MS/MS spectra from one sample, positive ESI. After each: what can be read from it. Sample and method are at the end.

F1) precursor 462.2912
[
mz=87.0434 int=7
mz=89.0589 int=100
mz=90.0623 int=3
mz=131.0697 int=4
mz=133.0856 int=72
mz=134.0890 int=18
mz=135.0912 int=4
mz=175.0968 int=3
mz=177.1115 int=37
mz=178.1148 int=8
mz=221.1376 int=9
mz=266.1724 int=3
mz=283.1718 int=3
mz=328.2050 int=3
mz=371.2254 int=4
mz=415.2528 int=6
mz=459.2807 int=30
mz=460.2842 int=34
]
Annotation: Likely formula C19H40O11 ([M+NH4]+, ion C19H44NO11+). A better scan would help confirm this. Estimated probability 0.87. Elutes at 2.7 min.
Structure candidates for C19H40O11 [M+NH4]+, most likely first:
  0.23 OCCOCCOCCOCCOCCOCCOCCOCCOCCOCO
  0.03 COC(O)COCCOCCOCCOCCOCCOCCOCCOCCO
  0.74 none of these

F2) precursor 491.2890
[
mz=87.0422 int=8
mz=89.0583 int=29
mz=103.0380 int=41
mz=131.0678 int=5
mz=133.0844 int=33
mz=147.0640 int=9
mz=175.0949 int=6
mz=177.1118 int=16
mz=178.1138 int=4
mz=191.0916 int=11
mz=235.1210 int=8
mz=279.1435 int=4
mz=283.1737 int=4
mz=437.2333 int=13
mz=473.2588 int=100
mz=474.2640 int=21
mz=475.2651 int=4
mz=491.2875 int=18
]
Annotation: Tentative composition C28H44O5P+. This spectrum alone may not be enough to confirm it. Elutes at 2.8 min.

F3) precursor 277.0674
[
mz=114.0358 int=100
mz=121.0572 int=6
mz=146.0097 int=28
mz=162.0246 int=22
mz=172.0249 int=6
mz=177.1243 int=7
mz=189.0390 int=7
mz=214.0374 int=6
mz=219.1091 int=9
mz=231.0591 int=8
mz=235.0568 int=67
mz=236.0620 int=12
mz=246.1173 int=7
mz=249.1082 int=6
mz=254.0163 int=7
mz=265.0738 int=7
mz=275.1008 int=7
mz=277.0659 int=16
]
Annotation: Tentative composition C10H17N2O3S2+. Estimated probability 0.57. Elutes at 2.5 min.

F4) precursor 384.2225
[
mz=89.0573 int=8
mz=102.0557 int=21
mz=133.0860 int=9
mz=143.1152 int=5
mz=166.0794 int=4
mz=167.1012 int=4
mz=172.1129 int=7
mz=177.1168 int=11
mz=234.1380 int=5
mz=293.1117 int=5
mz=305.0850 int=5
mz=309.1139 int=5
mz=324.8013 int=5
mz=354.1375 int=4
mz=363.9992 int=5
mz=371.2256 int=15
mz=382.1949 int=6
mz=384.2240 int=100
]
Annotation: Tentative composition C16H34NO9+. This spectrum alone may not be enough to confirm it. Elutes at 2.5 min.

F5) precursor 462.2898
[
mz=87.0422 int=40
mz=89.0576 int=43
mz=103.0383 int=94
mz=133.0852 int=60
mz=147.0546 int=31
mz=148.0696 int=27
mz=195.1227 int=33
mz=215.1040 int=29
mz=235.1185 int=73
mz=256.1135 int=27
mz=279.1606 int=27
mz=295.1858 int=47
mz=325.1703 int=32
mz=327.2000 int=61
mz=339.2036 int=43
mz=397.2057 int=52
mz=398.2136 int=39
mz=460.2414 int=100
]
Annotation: Composition C19H44NO11+; not identified further. A better scan would help confirm this. Elutes at 2.7 min.

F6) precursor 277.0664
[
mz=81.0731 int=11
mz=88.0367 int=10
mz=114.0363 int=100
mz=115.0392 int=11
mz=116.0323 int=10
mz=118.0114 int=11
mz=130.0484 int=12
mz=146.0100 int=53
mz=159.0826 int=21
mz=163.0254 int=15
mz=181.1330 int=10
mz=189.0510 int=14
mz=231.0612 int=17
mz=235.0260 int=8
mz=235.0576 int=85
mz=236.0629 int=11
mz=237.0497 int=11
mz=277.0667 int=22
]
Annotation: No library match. Formula: undetermined. Mass differences fit CH2O2 to 231.0612. Elutes at 2.5 min.

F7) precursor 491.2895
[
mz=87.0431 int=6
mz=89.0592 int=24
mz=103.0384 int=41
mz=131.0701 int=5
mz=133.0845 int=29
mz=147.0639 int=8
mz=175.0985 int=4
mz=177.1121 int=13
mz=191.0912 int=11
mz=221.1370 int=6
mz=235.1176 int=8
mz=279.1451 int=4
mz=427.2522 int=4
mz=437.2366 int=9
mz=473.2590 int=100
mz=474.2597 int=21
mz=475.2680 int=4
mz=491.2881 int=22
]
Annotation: Tentative composition C28H44O5P+. This spectrum alone may not be enough to confirm it. Elutes at 2.8 min.

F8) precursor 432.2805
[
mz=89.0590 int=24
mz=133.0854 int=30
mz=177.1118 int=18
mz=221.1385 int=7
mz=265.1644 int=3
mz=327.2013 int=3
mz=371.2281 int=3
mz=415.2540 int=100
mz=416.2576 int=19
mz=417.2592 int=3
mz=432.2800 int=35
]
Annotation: Likely Nonaethylene glycol, OCCOCCOCCOCCOCCOCCOCCOCCOCCO (C18H38O10, [M+NH4]+). Estimated probability 0.87. Elutes at 2.7 min.
Structure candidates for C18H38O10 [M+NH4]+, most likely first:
  0.87 Nonaethylene glycol, OCCOCCOCCOCCOCCOCCOCCOCCOCCO
  0.13 none of these

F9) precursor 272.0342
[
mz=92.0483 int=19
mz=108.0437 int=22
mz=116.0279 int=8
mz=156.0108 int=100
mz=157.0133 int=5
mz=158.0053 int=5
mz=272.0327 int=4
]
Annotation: Tentatively sulfamethizole, Cc1nnc(NS(=O)(=O)c2ccc(N)cc2)s1 or a related isomer (C9H10N4O2S2, [M+H]+). The selected precursor is its M+1 isotope peak. Estimated probability 0.56. Elutes at 2.6 min.

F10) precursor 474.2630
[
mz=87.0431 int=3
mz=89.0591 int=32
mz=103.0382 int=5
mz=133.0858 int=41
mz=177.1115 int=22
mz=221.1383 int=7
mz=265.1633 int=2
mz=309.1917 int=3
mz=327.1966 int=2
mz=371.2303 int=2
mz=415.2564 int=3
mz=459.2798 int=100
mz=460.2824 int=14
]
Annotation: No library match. Formula: undetermined. Small ions: 133.0858 C6H13O3+, 89.0591 C4H9O2+. Elutes at 2.8 min.

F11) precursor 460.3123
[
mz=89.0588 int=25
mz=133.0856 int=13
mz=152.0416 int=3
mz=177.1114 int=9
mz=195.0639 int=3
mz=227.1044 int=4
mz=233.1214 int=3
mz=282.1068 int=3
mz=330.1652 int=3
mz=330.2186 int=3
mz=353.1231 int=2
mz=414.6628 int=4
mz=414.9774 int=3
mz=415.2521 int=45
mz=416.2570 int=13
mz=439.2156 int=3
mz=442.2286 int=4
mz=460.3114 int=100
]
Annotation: Likely formula C20H42O10 ([M+NH4]+, ion C20H46NO10+). A better scan would help confirm this. Estimated probability 0.75. Elutes at 2.6 min.
Structure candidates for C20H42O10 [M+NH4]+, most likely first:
  0.39 PEG-10EO, CCOCCOCCOCCOCCOCCOCCOCCOCCOCCO
  0.61 none of these

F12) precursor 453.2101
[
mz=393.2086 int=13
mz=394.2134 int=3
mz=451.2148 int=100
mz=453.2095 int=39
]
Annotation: Composition C18H38KO10+; not identified further. This ion alone may not settle the call. Much of the strong signal is not assigned to this ion. Elutes at 2.7 min.

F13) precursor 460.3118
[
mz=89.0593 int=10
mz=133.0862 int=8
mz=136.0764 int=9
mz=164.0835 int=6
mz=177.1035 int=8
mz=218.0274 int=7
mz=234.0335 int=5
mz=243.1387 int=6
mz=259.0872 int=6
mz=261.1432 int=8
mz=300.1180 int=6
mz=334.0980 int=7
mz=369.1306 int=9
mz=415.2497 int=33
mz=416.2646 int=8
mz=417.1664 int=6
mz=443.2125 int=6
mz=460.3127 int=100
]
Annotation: Tentative composition C20H46NO10+. A better scan would help confirm this. Elutes at 2.7 min.

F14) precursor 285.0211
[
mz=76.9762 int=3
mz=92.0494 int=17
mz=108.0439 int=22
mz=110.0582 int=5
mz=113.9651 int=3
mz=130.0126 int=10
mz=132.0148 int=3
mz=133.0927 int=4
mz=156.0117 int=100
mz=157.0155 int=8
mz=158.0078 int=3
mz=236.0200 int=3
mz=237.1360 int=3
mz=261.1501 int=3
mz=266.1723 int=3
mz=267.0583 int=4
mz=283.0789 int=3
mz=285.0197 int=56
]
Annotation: Likely Sulfachloropyridazine, Nc1ccc(S(=O)(=O)Nc2ccc(Cl)nn2)cc1 (C10H9ClN4O2S, [M+H]+). Estimated probability 0.87. Elutes at 2.8 min.
Structure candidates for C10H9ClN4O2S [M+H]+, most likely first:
  0.87 Sulfachloropyridazine, Nc1ccc(S(=O)(=O)Nc2ccc(Cl)nn2)cc1
  0.04 Sulfaclozine, Nc1ccc(S(=O)(=O)Nc2cncc(Cl)n2)cc1
  0.09 none of these

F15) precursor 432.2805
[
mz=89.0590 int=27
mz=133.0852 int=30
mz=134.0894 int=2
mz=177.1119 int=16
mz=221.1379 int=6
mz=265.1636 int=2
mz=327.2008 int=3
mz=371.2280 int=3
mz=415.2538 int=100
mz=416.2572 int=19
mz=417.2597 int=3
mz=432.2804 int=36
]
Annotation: Likely Nonaethylene glycol, OCCOCCOCCOCCOCCOCCOCCOCCOCCO (C18H38O10, [M+NH4]+). Estimated probability 0.87. Elutes at 2.6 min.
Structure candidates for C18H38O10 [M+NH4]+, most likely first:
  0.87 Nonaethylene glycol, OCCOCCOCCOCCOCCOCCOCCOCCOCCO
  0.13 none of these

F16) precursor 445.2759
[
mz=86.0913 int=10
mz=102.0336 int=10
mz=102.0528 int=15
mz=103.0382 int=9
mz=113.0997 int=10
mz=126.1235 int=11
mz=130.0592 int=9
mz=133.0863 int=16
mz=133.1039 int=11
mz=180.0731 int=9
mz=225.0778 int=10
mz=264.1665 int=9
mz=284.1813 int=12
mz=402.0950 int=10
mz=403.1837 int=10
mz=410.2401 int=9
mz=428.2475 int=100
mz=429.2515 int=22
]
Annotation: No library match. Formula: undetermined. Mass differences fit NH3 to 428.2475. Small ions: 133.0863 C6H13O3+, 103.0382 C4H7O3+, 102.0336 C7H4N+. Elutes at 2.6 min.

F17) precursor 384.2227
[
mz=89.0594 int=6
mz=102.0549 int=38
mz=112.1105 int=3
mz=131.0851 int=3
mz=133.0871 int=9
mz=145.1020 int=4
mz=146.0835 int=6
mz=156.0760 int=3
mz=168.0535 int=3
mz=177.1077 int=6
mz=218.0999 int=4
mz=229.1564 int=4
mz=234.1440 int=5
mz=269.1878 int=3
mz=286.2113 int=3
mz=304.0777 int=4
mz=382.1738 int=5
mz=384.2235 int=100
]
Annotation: Tentative composition C16H34NO9+. This ion alone may not settle the call. Estimated probability 0.53. Elutes at 2.5 min.

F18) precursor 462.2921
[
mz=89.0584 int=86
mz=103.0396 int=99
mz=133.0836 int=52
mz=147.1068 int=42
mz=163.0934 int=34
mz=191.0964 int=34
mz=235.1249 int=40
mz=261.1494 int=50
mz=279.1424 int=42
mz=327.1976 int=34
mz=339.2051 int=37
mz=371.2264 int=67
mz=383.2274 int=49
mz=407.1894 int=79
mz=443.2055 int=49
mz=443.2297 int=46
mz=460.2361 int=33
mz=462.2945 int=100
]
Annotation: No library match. Formula: undetermined. Mass differences fit C3H9NO2 to 371.2264. Small ions: 103.0396 C4H7O3+, 89.0584 C4H9O2+. Elutes at 2.7 min.

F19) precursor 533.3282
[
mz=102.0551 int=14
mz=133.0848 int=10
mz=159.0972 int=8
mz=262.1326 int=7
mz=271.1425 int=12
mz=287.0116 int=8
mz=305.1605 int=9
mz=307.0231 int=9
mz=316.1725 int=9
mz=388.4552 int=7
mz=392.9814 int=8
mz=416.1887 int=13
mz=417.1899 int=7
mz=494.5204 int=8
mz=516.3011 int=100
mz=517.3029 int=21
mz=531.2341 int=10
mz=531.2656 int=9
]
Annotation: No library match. Formula: undetermined. Mass differences fit NH3 to 516.3011. Small ions: 102.0551 C4H8NO2+. Elutes at 2.8 min.

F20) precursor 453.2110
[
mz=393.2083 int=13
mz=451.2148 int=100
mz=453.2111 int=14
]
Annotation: Tentative composition C18H38KO10+. This ion alone may not settle the call. Much of the strong signal is not assigned to this ion. Elutes at 2.7 min.

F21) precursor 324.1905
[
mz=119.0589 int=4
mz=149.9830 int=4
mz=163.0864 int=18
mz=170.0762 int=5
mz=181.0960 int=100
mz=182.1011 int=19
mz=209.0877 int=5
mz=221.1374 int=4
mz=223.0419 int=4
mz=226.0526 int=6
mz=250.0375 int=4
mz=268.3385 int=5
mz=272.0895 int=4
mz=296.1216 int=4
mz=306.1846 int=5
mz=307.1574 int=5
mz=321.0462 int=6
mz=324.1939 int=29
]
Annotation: Tentative composition C16H26N3O4+. A better scan would help confirm this. Estimated probability 0.78. Elutes at 2.7 min.

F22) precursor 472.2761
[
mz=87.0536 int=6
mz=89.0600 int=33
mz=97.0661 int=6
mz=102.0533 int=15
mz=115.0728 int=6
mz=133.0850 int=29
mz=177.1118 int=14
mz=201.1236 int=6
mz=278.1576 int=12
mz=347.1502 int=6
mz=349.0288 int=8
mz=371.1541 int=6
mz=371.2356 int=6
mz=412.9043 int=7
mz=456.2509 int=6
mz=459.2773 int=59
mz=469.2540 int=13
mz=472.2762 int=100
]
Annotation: Tentative composition C20H42NO11+. A better scan would help confirm this. Elutes at 2.7 min.

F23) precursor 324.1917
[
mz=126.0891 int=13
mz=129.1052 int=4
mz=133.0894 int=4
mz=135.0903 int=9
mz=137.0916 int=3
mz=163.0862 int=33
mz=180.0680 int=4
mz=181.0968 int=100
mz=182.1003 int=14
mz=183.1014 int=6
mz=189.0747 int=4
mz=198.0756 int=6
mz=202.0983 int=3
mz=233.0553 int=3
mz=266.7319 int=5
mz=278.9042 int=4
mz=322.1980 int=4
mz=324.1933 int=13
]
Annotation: Composition C16H26N3O4+; not identified further. A better scan would help confirm this. Estimated probability 0.95. Elutes at 2.7 min.

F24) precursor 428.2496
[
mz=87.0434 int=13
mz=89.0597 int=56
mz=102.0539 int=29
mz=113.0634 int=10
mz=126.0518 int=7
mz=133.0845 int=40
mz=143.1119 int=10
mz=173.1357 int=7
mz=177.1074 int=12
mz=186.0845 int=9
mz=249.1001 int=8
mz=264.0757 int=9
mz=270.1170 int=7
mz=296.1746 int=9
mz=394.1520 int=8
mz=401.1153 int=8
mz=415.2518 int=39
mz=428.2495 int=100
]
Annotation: Tentative composition C18H38NO10+. A better scan would help confirm this. Elutes at 2.6 min.

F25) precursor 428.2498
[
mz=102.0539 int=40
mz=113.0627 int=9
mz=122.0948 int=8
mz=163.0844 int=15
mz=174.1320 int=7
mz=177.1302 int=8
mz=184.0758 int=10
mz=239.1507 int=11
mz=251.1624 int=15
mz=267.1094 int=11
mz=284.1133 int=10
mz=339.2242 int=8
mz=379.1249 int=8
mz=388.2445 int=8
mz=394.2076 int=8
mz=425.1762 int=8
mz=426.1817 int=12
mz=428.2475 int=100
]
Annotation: Likely formula C19H33N5O6 ([M+H]+, ion C19H34N5O6+). A better scan would help confirm this. Estimated probability 0.73. Elutes at 2.6 min.

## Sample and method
Sample origin: Homo sapiens
Mass spectrometer: maXis
Study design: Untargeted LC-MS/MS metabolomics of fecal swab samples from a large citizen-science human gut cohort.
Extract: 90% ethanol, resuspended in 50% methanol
Material: feces
Clinical group: unhealthy (not otherwise specified)
Project: AmericanGut3K dataset
